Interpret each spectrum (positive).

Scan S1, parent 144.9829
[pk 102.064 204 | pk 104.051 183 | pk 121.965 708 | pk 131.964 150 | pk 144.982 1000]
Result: Tentative composition C5H2N2NaS+. This scan alone may not settle the call. Observed at 516 s.

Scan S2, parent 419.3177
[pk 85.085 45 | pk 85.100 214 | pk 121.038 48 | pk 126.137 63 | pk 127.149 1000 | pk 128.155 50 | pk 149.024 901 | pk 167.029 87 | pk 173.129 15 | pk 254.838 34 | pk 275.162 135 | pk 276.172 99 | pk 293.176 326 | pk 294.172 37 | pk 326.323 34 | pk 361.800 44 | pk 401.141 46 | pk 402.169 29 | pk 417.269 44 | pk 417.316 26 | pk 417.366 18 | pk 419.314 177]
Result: [M+H]+ of C26H42O4; a weak lead is Diisononyl phthalate, CC(C)CCCCCCOC(=O)c1ccccc1C(=O)OCCCCCCC(C)C or something close to it. Likely class: Benzene and substituted derivatives. Observed at 511 s.
Assigned peaks: 419.314: C26H43O4+ precursor; 293.176: C17H25O4+; 149.024: C8H5O3+; 127.149: C9H19+; 85.100: C6H13+
Possible structures for C26H42O4 [M+H]+ (probability): Diisononyl phthalate, CC(C)CCCCCCOC(=O)c1ccccc1C(=O)OCCCCCCC(C)C: 0.42; Bis(3,5,5-trimethylhexyl) phthalate, CC(CCOC(=O)c1ccccc1C(=O)OCCC(C)CC(C)(C)C)CC(C)(C)C: 0.10; Dinonyl phthalate, CCCCCCCCCOC(=O)c1ccccc1C(=O)OCCCCCCCCC: 0.07; bis(2,3-dimethylheptan-2-yl) benzene-1,2-dicarboxylate, CCCCC(C)C(C)(C)OC(=O)c1ccccc1C(=O)OC(C)(C)C(C)CCCC: 0.05; Di(2,6-dimethyl-4-heptyl) phthalate, CC(C)CC(CC(C)C)OC(=O)c1ccccc1C(=O)OC(CC(C)C)CC(C)C: 0.04; none of these: 0.32

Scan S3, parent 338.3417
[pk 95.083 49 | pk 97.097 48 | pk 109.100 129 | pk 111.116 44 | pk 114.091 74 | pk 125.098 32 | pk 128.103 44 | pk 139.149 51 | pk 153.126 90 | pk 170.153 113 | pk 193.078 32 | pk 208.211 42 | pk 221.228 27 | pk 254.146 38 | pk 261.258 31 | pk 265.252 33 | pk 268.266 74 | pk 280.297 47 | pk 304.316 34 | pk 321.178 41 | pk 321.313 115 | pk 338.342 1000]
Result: Tentatively the lipid FA 22:1 amide (C22H43NO, [M+H]+). Observed at 497 s.
Assigned peaks: 338.342: C22H44NO+ precursor; 321.313: C22H41O+ (NH3 lost); 265.252: C18H33O+ (C4H11N lost); 261.258: C19H33+ (C3H11NO lost); 170.153: C10H20NO+; 153.126: C10H17O+; 139.149: C10H19+; 114.091: C6H12NO+; 111.116: C8H15+; 109.100: C8H13+

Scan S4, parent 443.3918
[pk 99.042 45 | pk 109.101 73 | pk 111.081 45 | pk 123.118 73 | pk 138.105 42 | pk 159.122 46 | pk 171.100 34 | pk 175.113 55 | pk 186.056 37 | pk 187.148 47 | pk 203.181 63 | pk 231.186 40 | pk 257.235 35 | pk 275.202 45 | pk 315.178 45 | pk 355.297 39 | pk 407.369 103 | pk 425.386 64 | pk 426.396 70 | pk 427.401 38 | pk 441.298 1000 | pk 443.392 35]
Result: Tentative composition C30H51O2+. This scan alone may not settle the call. Much of the strong signal is not assigned to this ion. Observed at 512 s.

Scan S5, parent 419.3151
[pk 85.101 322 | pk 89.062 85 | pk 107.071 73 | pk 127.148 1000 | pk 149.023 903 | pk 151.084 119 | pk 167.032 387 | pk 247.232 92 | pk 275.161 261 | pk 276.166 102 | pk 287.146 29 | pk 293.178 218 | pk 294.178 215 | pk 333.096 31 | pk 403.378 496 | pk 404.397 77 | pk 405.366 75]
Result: Ion formula C26H43O4+; adduct and structure open. This scan alone may not settle the call. Observed at 507 s.
Assigned peaks: 149.023: C8H5O3+; 127.148: C9H19+; 107.071: C4H11O3+; 85.101: C6H13+

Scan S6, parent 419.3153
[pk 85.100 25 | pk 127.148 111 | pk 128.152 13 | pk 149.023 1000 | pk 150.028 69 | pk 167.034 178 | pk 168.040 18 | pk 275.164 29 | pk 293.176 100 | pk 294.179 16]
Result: [M+H]+ of C26H42O4; probably Diisononyl phthalate, CC(C)CCCCCCOC(=O)c1ccccc1C(=O)OCCCCCCC(C)C or a near isomer. Likely class: Benzene and substituted derivatives. Observed at 519 s.
Assigned peaks: 293.176: C17H25O4+; 167.034: C8H7O4+; 149.023: C8H5O3+; 127.148: C9H19+
Possible structures for C26H42O4 [M+H]+ (probability): Diisononyl phthalate, CC(C)CCCCCCOC(=O)c1ccccc1C(=O)OCCCCCCC(C)C: 0.73; Bis(3,5,5-trimethylhexyl) phthalate, CC(CCOC(=O)c1ccccc1C(=O)OCCC(C)CC(C)(C)C)CC(C)(C)C: 0.08; none of these: 0.19

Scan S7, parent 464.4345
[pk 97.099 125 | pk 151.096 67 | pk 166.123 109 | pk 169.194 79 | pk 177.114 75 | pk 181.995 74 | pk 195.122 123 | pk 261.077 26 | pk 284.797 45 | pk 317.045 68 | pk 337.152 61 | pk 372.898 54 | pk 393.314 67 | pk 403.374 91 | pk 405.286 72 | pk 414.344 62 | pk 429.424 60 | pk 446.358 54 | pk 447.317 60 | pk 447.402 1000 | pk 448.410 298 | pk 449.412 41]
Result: Likely formula C26H54O5 ([M+NH4]+, ion C26H58NO5+). This scan alone may not settle the call. Observed at 504 s.
Assigned peaks: 447.402: C26H55O5+ (NH3 lost); 195.122: C8H19O5+; 169.194: C12H25+; 166.123: C10H16NO+; 151.096: C6H15O4+
Possible structures for C26H54O5 [M+NH4]+ (probability): 2-[2-[2-(2-octadecoxyethoxy)ethoxy]ethoxy]ethanol, CCCCCCCCCCCCCCCCCCOCCOCCOCCOCCO: 0.27; none of these: 0.73

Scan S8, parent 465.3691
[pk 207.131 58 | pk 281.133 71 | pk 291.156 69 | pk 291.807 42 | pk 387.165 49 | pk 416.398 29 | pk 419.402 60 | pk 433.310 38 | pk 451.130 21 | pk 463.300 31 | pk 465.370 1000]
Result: Tentative composition C30H50NaO2+. This ion alone may not settle the call. Observed at 512 s.

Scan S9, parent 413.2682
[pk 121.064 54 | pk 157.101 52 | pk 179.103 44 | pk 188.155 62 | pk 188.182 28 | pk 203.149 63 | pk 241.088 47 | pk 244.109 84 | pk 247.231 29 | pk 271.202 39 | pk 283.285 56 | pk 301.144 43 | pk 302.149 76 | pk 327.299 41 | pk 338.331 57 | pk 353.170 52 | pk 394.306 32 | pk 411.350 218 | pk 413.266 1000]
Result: Ion formula C24H38NaO4+; adduct and structure open. This scan alone may not settle the call. Observed at 492 s.

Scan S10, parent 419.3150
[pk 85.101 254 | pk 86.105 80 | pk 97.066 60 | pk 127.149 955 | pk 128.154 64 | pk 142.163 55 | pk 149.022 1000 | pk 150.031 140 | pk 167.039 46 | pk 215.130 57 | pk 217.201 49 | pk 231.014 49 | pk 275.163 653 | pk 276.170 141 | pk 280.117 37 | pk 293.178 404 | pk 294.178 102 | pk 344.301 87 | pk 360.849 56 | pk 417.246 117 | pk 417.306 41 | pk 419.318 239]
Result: [M+H]+ of C26H42O4; a weak lead is Diisononyl phthalate, CC(C)CCCCCCOC(=O)c1ccccc1C(=O)OCCCCCCC(C)C or something close to it. Likely class: Benzene and substituted derivatives. Observed at 510 s.
Assigned peaks: 419.318: C26H43O4+ precursor; 276.170: C17H24O3+•; 275.163: C17H23O3+; 150.031: C8H6O3+•; 149.022: C8H5O3+; 127.149: C9H19+; 85.101: C6H13+
Possible structures for C26H42O4 [M+H]+ (probability): Diisononyl phthalate, CC(C)CCCCCCOC(=O)c1ccccc1C(=O)OCCCCCCC(C)C: 0.42; Bis(3,5,5-trimethylhexyl) phthalate, CC(CCOC(=O)c1ccccc1C(=O)OCCC(C)CC(C)(C)C)CC(C)(C)C: 0.10; Dinonyl phthalate, CCCCCCCCCOC(=O)c1ccccc1C(=O)OCCCCCCCCC: 0.07; bis(2,3-dimethylheptan-2-yl) benzene-1,2-dicarboxylate, CCCCC(C)C(C)(C)OC(=O)c1ccccc1C(=O)OC(C)(C)C(C)CCCC: 0.05; Di(2,6-dimethyl-4-heptyl) phthalate, CC(C)CC(CC(C)C)OC(=O)c1ccccc1C(=O)OC(CC(C)C)CC(C)C: 0.04; none of these: 0.32

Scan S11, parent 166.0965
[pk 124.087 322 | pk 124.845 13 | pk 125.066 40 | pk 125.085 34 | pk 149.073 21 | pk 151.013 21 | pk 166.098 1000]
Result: Likely formula C8H11N3O ([M+H]+, ion C8H12N3O+). This scan alone may not settle the call. Observed at 531 s.
Assigned peaks: 166.098: C8H12N3O+ precursor; 124.087: C6H10N3+ (C2H2O lost)
Possible structures for C8H11N3O [M+H]+ (probability): N-(2,5-dimethylpyrimidin-4-yl)acetamide, CC(=O)Nc1nc(C)ncc1C (in silico): 0.06; CC(=O)Nc1cnc(C)nc1C (in silico): 0.05; none of these: 0.89

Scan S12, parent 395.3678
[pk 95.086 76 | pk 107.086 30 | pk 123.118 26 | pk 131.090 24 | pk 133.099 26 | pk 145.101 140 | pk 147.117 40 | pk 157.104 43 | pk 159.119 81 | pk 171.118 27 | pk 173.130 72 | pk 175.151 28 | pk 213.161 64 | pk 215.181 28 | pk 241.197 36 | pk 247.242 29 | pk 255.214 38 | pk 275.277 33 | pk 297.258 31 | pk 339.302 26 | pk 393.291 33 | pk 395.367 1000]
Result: Tentative composition C29H47+. Observed at 498 s.

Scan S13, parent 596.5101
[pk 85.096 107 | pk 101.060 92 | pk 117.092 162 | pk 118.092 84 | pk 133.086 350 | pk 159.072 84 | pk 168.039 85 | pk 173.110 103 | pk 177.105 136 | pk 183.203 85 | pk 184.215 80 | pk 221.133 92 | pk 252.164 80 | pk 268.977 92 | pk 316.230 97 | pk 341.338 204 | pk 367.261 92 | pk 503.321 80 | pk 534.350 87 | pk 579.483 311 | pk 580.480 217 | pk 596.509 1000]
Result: Tentative composition C32H70NO8+. Observed at 500 s.

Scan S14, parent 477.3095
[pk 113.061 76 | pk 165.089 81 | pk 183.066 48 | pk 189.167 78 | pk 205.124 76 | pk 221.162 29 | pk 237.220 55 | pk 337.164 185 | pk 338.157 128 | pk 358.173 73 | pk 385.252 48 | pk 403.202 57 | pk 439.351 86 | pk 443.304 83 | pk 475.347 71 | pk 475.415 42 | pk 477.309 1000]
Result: Tentative composition C26H47NaO4P+. This scan alone may not settle the call. Observed at 511 s.

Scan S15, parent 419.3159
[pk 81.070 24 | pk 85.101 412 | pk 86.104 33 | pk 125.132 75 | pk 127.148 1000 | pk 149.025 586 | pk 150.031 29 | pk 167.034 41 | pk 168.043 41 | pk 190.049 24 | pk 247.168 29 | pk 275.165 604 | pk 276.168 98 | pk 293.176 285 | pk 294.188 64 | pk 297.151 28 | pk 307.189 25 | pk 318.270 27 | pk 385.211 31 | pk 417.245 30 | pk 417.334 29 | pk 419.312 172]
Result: [M+H]+ of C26H42O4; a weak lead is Diisononyl phthalate, CC(C)CCCCCCOC(=O)c1ccccc1C(=O)OCCCCCCC(C)C or something close to it. Likely class: Benzene and substituted derivatives. Observed at 510 s.
Assigned peaks: 419.312: C26H43O4+ precursor; 293.176: C17H25O4+; 275.165: C17H23O3+; 167.034: C8H7O4+; 127.148: C9H19+; 125.132: C9H17+; 85.101: C6H13+
Possible structures for C26H42O4 [M+H]+ (probability): Diisononyl phthalate, CC(C)CCCCCCOC(=O)c1ccccc1C(=O)OCCCCCCC(C)C: 0.42; Bis(3,5,5-trimethylhexyl) phthalate, CC(CCOC(=O)c1ccccc1C(=O)OCCC(C)CC(C)(C)C)CC(C)(C)C: 0.10; Dinonyl phthalate, CCCCCCCCCOC(=O)c1ccccc1C(=O)OCCCCCCCCC: 0.07; bis(2,3-dimethylheptan-2-yl) benzene-1,2-dicarboxylate, CCCCC(C)C(C)(C)OC(=O)c1ccccc1C(=O)OC(C)(C)C(C)CCCC: 0.05; Di(2,6-dimethyl-4-heptyl) phthalate, CC(C)CC(CC(C)C)OC(=O)c1ccccc1C(=O)OC(CC(C)C)CC(C)C: 0.04; none of these: 0.32

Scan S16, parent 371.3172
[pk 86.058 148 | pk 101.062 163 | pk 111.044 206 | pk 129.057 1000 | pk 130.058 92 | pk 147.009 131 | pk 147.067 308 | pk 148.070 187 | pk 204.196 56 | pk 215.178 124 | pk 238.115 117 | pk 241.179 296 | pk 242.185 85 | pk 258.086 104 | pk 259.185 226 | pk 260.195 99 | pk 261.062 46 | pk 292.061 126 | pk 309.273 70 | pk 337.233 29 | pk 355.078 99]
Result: Ion formula C22H43O4+; adduct and structure open. This scan alone may not settle the call. Much of the strong signal is not assigned to this ion. Observed at 492 s.

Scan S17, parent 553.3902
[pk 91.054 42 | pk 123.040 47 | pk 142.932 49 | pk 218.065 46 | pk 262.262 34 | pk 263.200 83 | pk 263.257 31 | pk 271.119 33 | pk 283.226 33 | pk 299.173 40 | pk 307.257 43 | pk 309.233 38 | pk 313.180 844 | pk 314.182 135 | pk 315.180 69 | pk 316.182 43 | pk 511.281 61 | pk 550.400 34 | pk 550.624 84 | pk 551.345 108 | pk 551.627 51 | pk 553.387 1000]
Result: [M+Na]+ of C33H54O5; a weak lead is vitamin e succinate, Cc1c(C)c2c(c(C)c1OC(=O)CCC(=O)O)CCC(C)(CCCC(C)CCCC(C)CCCC(C)C)O2 or something close to it. This scan alone may not settle the call. Observed at 534 s.
Assigned peaks: 553.387: C33H54NaO5+ precursor; 313.180: C20H25O3+; 123.040: C5H8NaO2+; 91.054: C7H7+
Possible structures for C33H54O5 [M+Na]+ (probability): vitamin e succinate, Cc1c(C)c2c(c(C)c1OC(=O)CCC(=O)O)CCC(C)(CCCC(C)CCCC(C)CCCC(C)C)O2: 0.53; none of these: 0.47

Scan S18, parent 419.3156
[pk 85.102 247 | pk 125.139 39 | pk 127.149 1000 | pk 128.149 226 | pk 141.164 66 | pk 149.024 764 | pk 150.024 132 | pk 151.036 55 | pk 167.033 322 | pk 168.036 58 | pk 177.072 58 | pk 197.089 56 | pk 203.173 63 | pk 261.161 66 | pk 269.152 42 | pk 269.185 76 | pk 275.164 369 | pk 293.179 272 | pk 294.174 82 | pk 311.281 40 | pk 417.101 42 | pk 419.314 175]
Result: Likely formula C26H42O4 ([M+H]+, ion C26H43O4+). Likely class: Benzene and substituted derivatives. This scan alone may not settle the call. Observed at 509 s.
Assigned peaks: 419.314: C26H43O4+ precursor; 275.164: C17H23O3+; 167.033: C8H7O4+; 149.024: C8H5O3+; 141.164: C10H21+; 127.149: C9H19+; 85.102: C6H13+
Possible structures for C26H42O4 [M+H]+ (probability): Diisononyl phthalate, CC(C)CCCCCCOC(=O)c1ccccc1C(=O)OCCCCCCC(C)C: 0.30; bis(4,6-dimethylheptan-2-yl) benzene-1,2-dicarboxylate, CC(C)CC(C)CC(C)OC(=O)c1ccccc1C(=O)OC(C)CC(C)CC(C)C: 0.09; Di(2,6-dimethyl-4-heptyl) phthalate, CC(C)CC(CC(C)C)OC(=O)c1ccccc1C(=O)OC(CC(C)C)CC(C)C: 0.09; Di(2-nonyl) phthalate, CCCCCCCC(C)OC(=O)c1ccccc1C(=O)OC(C)CCCCCCC: 0.04; Bis(3,5,5-trimethylhexyl) phthalate, CC(CCOC(=O)c1ccccc1C(=O)OCCC(C)CC(C)(C)C)CC(C)(C)C: 0.03; none of these: 0.45

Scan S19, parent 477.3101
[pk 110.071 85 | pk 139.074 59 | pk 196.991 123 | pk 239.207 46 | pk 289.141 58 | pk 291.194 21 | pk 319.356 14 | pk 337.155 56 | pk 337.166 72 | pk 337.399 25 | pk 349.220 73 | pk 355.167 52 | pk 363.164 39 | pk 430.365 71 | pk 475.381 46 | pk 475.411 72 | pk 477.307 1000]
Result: Tentative composition C26H47NaO4P+. This scan alone may not settle the call. Observed at 512 s.

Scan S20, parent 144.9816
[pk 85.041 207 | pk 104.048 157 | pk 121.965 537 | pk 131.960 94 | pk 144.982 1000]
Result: Tentative composition C2H7ClO3P+. This scan alone may not settle the call. Observed at 532 s.

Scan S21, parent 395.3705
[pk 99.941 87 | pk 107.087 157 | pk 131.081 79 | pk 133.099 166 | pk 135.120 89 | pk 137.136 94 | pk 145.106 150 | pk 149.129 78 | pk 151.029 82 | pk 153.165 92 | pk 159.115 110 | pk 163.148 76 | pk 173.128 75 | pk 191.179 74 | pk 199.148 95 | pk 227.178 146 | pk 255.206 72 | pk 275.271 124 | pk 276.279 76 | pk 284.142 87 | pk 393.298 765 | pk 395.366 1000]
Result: Fragments with one fitting formula: 163.148 C12H19+, 153.165 C11H21+. Observed at 496 s.

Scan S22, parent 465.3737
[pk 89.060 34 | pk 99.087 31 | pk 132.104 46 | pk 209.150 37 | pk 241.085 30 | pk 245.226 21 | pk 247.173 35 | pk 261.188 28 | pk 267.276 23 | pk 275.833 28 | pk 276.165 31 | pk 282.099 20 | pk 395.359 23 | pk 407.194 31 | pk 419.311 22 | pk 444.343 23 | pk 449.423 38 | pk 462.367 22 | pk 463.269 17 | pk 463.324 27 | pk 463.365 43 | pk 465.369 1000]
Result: Tentative composition C30H50NaO2+. This ion alone may not settle the call. Observed at 511 s.

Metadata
Sample origin: Homo sapiens
Instrument: maXis
Preparation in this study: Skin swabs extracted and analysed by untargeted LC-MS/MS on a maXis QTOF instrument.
Material: skin swab
Clinical group: psoriasis
Dataset: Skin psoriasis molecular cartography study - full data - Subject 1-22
Tags: Skin, Psoriasis
Repository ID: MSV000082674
